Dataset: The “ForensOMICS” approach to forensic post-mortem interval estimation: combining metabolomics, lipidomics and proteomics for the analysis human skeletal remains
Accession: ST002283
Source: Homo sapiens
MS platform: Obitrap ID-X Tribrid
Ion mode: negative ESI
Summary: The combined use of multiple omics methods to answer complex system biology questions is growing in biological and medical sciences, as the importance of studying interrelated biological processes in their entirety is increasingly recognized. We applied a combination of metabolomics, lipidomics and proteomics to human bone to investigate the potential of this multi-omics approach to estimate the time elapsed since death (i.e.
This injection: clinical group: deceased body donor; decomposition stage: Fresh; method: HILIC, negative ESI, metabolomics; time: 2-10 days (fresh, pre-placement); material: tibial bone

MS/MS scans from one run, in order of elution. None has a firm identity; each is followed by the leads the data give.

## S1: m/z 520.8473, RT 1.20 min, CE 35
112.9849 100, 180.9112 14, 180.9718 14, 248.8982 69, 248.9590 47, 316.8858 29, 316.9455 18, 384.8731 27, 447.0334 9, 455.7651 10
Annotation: Reads as inorganic or metal-containing ion. Confidence 0.80. The spectrum may be mixed.

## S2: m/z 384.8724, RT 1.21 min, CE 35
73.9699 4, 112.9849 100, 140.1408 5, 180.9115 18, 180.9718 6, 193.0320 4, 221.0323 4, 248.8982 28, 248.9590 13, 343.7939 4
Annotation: Reads as inorganic or metal-containing ion. Confidence 0.80. The spectrum may be mixed.

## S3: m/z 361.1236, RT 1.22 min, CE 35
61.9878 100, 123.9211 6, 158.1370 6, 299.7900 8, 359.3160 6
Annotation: Ranked ion formulas (unconfirmed): C14H21N2O9- (score 0.19, explains 49%).

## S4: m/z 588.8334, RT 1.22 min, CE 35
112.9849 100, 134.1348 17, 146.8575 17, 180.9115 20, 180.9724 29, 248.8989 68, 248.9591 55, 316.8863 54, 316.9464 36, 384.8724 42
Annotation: Reads as inorganic or metal-containing ion. Confidence 0.80. The spectrum may be mixed.

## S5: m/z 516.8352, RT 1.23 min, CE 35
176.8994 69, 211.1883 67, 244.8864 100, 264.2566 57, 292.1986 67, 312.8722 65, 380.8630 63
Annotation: Reads as inorganic or metal-containing ion. Confidence 0.80. The spectrum may be mixed.

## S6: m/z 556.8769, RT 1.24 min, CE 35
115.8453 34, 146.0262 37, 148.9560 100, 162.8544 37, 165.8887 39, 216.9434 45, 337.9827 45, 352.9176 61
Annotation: Reads as inorganic or metal-containing ion. Confidence 0.65.

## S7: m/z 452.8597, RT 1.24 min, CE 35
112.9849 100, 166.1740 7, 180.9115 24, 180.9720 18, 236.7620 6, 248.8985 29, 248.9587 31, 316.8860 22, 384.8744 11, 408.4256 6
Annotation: Reads as inorganic or metal-containing ion. Confidence 0.80. The spectrum may be mixed.

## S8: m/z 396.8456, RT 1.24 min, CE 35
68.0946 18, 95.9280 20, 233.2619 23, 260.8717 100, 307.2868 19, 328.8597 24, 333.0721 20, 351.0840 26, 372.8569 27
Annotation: Reads as inorganic or metal-containing ion. Confidence 0.80. The spectrum may be mixed.
